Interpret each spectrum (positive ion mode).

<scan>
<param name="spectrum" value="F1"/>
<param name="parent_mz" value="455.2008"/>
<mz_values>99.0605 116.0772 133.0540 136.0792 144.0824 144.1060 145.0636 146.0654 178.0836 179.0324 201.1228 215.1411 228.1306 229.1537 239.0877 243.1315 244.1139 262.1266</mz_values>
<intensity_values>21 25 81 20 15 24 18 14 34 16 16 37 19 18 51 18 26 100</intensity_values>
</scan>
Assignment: Small ions: 144.0824 C10H10N+. No formula scored well. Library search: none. Eluted at 174 s.

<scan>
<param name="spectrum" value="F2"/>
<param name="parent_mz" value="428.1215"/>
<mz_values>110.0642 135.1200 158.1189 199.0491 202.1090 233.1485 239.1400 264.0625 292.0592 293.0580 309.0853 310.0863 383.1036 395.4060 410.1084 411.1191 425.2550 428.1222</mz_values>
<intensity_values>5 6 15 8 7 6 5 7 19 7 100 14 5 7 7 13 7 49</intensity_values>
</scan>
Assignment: Tentative formulas, best first: C17H23N3O8P+ 0.48. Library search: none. Eluted at 221 s.

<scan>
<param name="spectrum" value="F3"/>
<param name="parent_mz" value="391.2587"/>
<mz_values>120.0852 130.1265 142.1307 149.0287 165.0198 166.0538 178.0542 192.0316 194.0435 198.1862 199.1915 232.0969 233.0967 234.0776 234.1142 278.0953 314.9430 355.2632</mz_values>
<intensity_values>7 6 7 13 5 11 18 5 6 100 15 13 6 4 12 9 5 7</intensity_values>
<annotation>"" "" "" "" "C8H5O4+" "C11H6N2+•" "" "C9H6NO4+ (loss of C13H29N)" "" "C12H24NO+ (loss of C10H11NO3)" "" "C13H14NO3+ (loss of C9H21NO)" "" "C12H12NO4+ (loss of C10H23N)" "C13H16NO3+ (loss of C9H19NO)" "" "" ""</annotation>
</scan>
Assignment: Likely formula C22H34N2O4 ([M+H]+, ion C22H35N2O4+). Eluted at 256 s.
Ranked candidates for C22H34N2O4 [M+H]+: Holrhizin H, CCCCCCCC(=O)NC(C(=O)NC(Cc1ccccc1)C(=O)O)C(C)C, p=29% | CCCC(CCC)C(=O)NC(C(=O)NC(Cc1ccccc1)C(=O)O)C(C)C, p=7% | not listed, p=64%

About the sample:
Organism: Trachymyrmex septentrionalis fungus garden with Trichoderma
Mass spectrometer: impact
Run details: treatment: Trichoderma sp. JKS1921; material: fungus garden; extract: dichloromethane-methanol 2:1
Project: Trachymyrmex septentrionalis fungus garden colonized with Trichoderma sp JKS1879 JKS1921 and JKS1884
